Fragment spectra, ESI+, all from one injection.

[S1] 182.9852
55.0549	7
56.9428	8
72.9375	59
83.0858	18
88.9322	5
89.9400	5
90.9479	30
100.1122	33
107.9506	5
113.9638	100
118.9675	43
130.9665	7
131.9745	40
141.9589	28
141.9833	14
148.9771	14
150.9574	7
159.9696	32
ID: Reads as inorganic or metal-containing ion. RT = 4.7 min

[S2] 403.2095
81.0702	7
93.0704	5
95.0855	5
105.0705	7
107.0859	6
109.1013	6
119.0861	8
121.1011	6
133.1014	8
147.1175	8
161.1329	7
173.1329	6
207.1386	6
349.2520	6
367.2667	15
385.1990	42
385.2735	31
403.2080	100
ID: Likely formula C21H32O6 ([M+Na]+, ion C21H32NaO6+). RT = 4.7 min.
Peak formulas, by exact mass: 81.0702 = C6H9+; 93.0704 = C7H9+; 95.0855 = C7H11+; 105.0705 = C8H9+; 107.0859 = C8H11+; 109.1013 = C8H13+; 119.0861 = C9H11+; 121.1011 = C9H13+; 133.1014 = C10H13+; 147.1175 = C11H15+; 161.1329 = C12H17+; 173.1329 = C13H17+; 207.1386 = C13H19O2+; 385.1990 = C21H30NaO5+ (H2O lost); 403.2080 = C21H32NaO6+ precursor

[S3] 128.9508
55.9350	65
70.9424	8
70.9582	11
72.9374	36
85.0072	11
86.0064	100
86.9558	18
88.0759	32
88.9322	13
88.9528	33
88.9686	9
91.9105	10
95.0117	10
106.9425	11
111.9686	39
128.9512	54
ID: Probably not a sample metabolite as such: iron adduct ion, FeC2H3NO2+. A better scan would help confirm this. RT = 4.8 min

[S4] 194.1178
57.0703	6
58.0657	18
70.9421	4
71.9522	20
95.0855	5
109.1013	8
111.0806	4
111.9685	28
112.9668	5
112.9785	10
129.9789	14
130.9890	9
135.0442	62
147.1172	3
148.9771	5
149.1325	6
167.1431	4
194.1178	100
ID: Likely formula C11H16NO2 ([M]+, ion C11H16NO2+). RT = 4.8 min.
Candidates for C11H16NO2 [M]+, with the chance of each: (4-carboxyphenyl)methyl-trimethylazanium, C[N+](C)(C)Cc1ccc(C(=O)O)cc1, p=0.48; (3-carboxyphenyl)methyl-trimethylazanium, C[N+](C)(C)Cc1cccc(C(=O)O)c1, p=0.03; not listed, p=0.49
Peak formulas, by exact mass: 57.0703 = C4H9+; 58.0657 = C3H8N+; 95.0855 = C7H11+ (C4H5NO2 lost); 109.1013 = C8H13+ (C3H3NO2 lost); 111.0806 = C7H11O+ (C4H5NO lost); 135.0442 = C8H7O2+ (C3H9N lost); 194.1178 = C11H16NO2+ precursor

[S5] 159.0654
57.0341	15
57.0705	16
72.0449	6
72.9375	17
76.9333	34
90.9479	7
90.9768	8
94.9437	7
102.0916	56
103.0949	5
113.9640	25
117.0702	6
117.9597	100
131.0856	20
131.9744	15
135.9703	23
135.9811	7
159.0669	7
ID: Ion formula probably C7H11O4+. The call may need more than this one scan. RT = 4.8 min

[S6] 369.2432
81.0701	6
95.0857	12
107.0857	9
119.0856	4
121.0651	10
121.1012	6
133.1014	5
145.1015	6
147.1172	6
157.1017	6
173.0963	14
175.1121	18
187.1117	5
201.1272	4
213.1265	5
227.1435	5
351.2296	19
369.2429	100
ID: The ion is C24H33O3+. Class: Steroids and steroid derivatives. RT = 4.8 min.
Peak formulas, by exact mass: 81.0701 = C6H9+; 95.0857 = C7H11+; 107.0857 = C8H11+; 119.0856 = C9H11+; 121.0651 = C8H9O+; 121.1012 = C9H13+; 133.1014 = C10H13+; 145.1015 = C11H13+; 147.1172 = C11H15+; 157.1017 = C12H13+; 173.0963 = C12H13O+; 175.1121 = C12H15O+; 187.1117 = C13H15O+; 201.1272 = C14H17O+; 227.1435 = C16H19O+; 369.2429 = C24H33O3+ precursor

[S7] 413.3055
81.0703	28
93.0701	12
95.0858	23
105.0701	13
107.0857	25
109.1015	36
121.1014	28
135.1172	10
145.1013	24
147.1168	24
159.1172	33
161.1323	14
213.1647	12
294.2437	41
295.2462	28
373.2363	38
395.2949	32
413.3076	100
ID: Ion formula probably C27H41O3+. RT = 4.8 min.
Candidates for C27H40O3 [M+H]+, with the chance of each: Calcipotriol, C=C1C(=CC=C2CCCC3(C)C2CCC3C(C)C=CC(O)C2CC2)CC(O)CC1O, p=0.25; not listed, p=0.75
Peak formulas, by exact mass: 81.0703 = C6H9+; 93.0701 = C7H9+; 95.0858 = C7H11+; 105.0701 = C8H9+; 107.0857 = C8H11+; 109.1015 = C8H13+; 121.1014 = C9H13+; 135.1172 = C10H15+; 145.1013 = C11H13+; 147.1168 = C11H15+; 159.1172 = C12H15+; 161.1323 = C12H17+; 213.1647 = C16H21+; 395.2949 = C27H39O2+ (H2O lost); 413.3076 = C27H41O3+ precursor

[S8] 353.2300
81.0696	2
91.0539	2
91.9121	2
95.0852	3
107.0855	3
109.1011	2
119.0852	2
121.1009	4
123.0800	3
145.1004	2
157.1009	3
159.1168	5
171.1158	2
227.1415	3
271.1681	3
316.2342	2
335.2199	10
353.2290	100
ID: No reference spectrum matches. Formula candidates: C18H34NaO5+ 0.14. Precursor loses H2O to 335.2199. Fragments with one fitting formula: 159.1168 C12H15+, 157.1009 C12H13+, 121.1009 C9H13+, 119.0852 C9H11+, 109.1011 C8H13+, 107.0855 C8H11+, 95.0852 C7H11+, 91.0539 C7H7+, 81.0696 C6H9+. Possible markers: 91.0539 (benzyl or tropylium). RT = 4.8 min

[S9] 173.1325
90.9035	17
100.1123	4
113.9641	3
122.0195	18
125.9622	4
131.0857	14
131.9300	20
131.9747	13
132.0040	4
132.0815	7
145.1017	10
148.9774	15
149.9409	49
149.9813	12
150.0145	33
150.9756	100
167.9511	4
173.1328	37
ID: Ion formula probably C13H17+. Some main peaks are unassigned, so the spectrum may be mixed. RT = 4.8 min

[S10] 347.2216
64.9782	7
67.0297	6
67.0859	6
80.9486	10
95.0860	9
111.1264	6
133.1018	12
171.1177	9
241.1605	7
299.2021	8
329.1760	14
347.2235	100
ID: Ion formula probably C21H31O4+. RT = 4.9 min

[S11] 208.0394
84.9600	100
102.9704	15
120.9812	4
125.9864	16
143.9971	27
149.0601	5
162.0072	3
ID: Probably not a sample metabolite as such: calcium adduct ion, CaC7H10N3O2+. RT = 4.9 min

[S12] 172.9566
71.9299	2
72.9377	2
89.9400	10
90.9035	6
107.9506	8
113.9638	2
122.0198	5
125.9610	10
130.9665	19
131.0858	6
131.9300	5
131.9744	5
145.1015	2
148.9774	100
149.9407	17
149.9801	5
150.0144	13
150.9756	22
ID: Reads as inorganic or metal-containing ion. RT = 4.9 min

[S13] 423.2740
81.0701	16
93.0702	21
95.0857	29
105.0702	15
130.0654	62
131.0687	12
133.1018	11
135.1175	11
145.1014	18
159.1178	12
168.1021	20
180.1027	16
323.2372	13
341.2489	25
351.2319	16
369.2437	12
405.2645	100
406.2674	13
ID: Likely formula C24H38O6 ([M+H]+, ion C24H39O6+). A better scan would help confirm this. RT = 4.9 min.
Peak formulas, by exact mass: 81.0701 = C6H9+; 93.0702 = C7H9+; 95.0857 = C7H11+; 105.0702 = C8H9+; 133.1018 = C10H13+; 135.1175 = C10H15+; 145.1014 = C11H13+; 159.1178 = C12H15+; 323.2372 = C23H31O+; 341.2489 = C23H33O2+ (CH6O4 lost); 351.2319 = C24H31O2+ (H8O4 lost); 369.2437 = C24H33O3+ (3 H2O lost); 405.2645 = C24H37O5+ (H2O lost)

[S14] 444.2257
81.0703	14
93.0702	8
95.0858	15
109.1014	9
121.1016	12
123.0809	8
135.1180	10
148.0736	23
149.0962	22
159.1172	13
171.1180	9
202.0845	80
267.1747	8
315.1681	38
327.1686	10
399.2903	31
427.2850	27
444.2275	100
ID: Ion formula probably C25H31N3NaO3+. A better scan would help confirm this. RT = 4.9 min.
Peak formulas, by exact mass: 81.0703 = C6H9+; 93.0702 = C7H9+; 95.0858 = C7H11+; 109.1014 = C8H13+; 121.1016 = C9H13+; 123.0809 = C8H11O+; 135.1180 = C10H15+; 148.0736 = C7H11NNaO+; 149.0962 = C10H13O+; 159.1172 = C12H15+; 171.1180 = C13H15+; 202.0845 = C10H13NNaO2+; 267.1747 = C19H23O+; 315.1681 = C16H24N2NaO3+; 327.1686 = C17H24N2NaO3+; 444.2275 = C25H31N3NaO3+ precursor

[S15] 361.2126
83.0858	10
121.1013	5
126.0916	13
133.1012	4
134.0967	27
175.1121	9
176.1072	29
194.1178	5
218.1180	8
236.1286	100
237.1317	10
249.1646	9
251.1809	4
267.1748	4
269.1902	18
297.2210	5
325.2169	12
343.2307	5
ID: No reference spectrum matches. Formula candidates: C20H29N2O4+ 0.54. The first would be C20H28N2O4 as [M+H]+. Under C20H29N2O4+: peaks explained: 269.1902 C19H25O+, 249.1646 C19H21+, 236.1286 C13H18NO3+, 218.1180 C13H16NO2+, 194.1178 C11H16NO2+, 176.1072 C11H14NO+, 175.1121 C12H15O+, 134.0967 C9H12N+, 126.0916 C7H12NO+, 121.1013 C9H13+, 83.0858 C6H11+. RT = 4.9 min

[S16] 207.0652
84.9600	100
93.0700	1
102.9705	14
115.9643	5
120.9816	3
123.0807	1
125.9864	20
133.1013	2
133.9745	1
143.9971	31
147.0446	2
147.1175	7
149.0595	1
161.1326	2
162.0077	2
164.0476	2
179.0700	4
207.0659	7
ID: The ion is C11H11O4+. A better scan would help confirm this. Some main peaks are unassigned, so the spectrum may be mixed. RT = 4.9 min

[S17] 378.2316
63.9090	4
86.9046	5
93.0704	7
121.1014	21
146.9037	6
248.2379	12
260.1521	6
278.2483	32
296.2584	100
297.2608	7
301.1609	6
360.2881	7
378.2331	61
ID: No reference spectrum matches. Formula candidates: C18H36NO5S+ 0.27. Fragments with one fitting formula: 121.1014 C9H13+, 93.0704 C7H9+. RT = 4.9 min

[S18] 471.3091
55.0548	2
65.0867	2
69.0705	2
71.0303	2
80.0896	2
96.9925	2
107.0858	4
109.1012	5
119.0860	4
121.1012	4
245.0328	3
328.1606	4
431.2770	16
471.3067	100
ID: Likely formula C27H44O5 ([M+Na]+, ion C27H44NaO5+). Class: Steroids and steroid derivatives. A better scan would help confirm this. RT = 5.0 min.
Peak formulas, by exact mass: 55.0548 = C4H7+; 69.0705 = C5H9+; 96.9925 = C4HO3+; 107.0858 = C8H11+; 109.1012 = C8H13+; 119.0860 = C9H11+; 121.1012 = C9H13+; 431.2770 = C24H40NaO5+ (C3H4 lost); 471.3067 = C27H44NaO5+ precursor

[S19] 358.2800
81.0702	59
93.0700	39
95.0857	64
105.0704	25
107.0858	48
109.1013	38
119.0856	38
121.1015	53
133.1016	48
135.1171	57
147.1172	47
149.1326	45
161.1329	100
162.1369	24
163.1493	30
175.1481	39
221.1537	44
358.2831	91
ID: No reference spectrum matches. No formula scored well. Fragments with one fitting formula: 149.1326 C11H17+, 147.1172 C11H15+, 135.1171 C10H15+, 133.1016 C10H13+, 121.1015 C9H13+, 119.0856 C9H11+, 109.1013 C8H13+, 107.0858 C8H11+, 105.0704 C8H9+, 95.0857 C7H11+, 93.0700 C7H9+, 81.0702 C6H9+. RT = 5.0 min

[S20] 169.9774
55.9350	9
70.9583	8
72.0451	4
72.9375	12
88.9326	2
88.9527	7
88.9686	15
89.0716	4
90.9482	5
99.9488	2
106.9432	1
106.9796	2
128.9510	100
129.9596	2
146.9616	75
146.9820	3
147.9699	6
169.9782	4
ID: Reads as inorganic or metal-containing ion. RT = 5.0 min

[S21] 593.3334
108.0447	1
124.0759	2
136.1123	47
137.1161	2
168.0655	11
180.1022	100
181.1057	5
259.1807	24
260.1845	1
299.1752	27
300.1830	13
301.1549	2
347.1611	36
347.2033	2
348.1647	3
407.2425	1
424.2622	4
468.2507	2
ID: Tentatively Urobilinogen, CCC1=C(C)C(Cc2[nH]c(Cc3[nH]c(CC4NC(=O)C(C)=C4CC)c(C)c3CCC(=O)O)c(CCC(=O)O)c2C)NC1=O (C33H44N4O6, [M+H]+). Class: Tetrapyrroles and derivatives. RT = 5.0 min.
Candidates for C33H44N4O6 [M+H]+, with the chance of each: Urobilinogen, CCC1=C(C)C(Cc2[nH]c(Cc3[nH]c(CC4NC(=O)C(C)=C4CC)c(C)c3CCC(=O)O)c(CCC(=O)O)c2C)NC1=O, p=0.61; CCC1=C(C)C(Cc2[nH]c(Cc3[nH]c(CC4NC(=O)C(CC)=C4C)c(C)c3CCC(=O)O)c(CCC(=O)O)c2C)NC1=O, p=0.08; not listed, p=0.31
Peak formulas, by exact mass: 136.1123 = C9H14N+; 168.0655 = C8H10NO3+; 180.1022 = C10H14NO2+; 259.1807 = C16H23N2O+; 299.1752 = C18H23N2O2+; 300.1830 = C18H24N2O2+•; 347.1611 = C18H23N2O5+

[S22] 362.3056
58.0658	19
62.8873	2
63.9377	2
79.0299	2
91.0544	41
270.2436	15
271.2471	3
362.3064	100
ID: Likely C[N+](C)(CCCCCCCCCCCCCC(=O)O)Cc1ccccc1 or a close isomer (C23H40NO2, [M]+). Class: Benzene and substituted derivatives. RT = 5.0 min.
Candidates for C23H40NO2 [M]+, with the chance of each: C[N+](C)(CCCCCCCCCCCCCC(=O)O)Cc1ccccc1, p=0.77; not listed, p=0.23
Peak formulas, by exact mass: 58.0658 = C3H8N+; 91.0544 = C7H7+; 270.2436 = C16H32NO2+ (C7H8 lost); 362.3064 = C23H40NO2+ precursor

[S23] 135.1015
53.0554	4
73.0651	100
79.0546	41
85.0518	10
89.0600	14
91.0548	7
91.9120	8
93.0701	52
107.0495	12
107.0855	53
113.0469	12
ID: Likely 2-(2-Ethoxyethoxy)ethanol, CCOCCOCCO (C6H14O3, [M+H]+). RT = 5.1 min

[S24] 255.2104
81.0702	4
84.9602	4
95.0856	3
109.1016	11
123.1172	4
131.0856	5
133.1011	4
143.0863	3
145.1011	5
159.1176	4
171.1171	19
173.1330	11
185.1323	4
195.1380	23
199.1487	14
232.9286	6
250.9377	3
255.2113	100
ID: The ion is C19H27+. A better scan would help confirm this. RT = 5.1 min.
Peak formulas, by exact mass: 81.0702 = C6H9+; 95.0856 = C7H11+; 109.1016 = C8H13+; 123.1172 = C9H15+; 131.0856 = C10H11+; 133.1011 = C10H13+; 143.0863 = C11H11+; 145.1011 = C11H13+; 159.1176 = C12H15+ (C7H12 lost); 171.1171 = C13H15+ (C6H12 lost); 173.1330 = C13H17+ (C6H10 lost); 185.1323 = C14H17+ (C5H10 lost); 199.1487 = C15H19+ (C4H8 lost); 255.2113 = C19H27+ precursor

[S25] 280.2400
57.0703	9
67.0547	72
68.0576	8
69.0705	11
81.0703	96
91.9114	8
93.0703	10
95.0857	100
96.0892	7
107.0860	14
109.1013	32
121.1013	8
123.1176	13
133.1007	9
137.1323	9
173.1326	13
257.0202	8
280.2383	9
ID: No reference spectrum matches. No formula scored well. Fragments with one fitting formula: 137.1323 C10H17+, 123.1176 C9H15+, 121.1013 C9H13+, 109.1013 C8H13+, 107.0860 C8H11+, 95.0857 C7H11+, 93.0703 C7H9+, 81.0703 C6H9+, 69.0705 C5H9+, 67.0547 C5H7+, 57.0703 C4H9+. RT = 5.1 min

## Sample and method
Sample origin: Rattus norvegicus
Mass spectrometer: Q Exactive
Preparation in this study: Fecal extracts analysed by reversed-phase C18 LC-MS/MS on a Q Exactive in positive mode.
Treatment: prebiotic diet
Setting: normal light-dark cycle
Material: feces
Title: ONR Primary - Rat - fecal
Keywords: ONR, Stool, metabolomics, sleep, GNPS
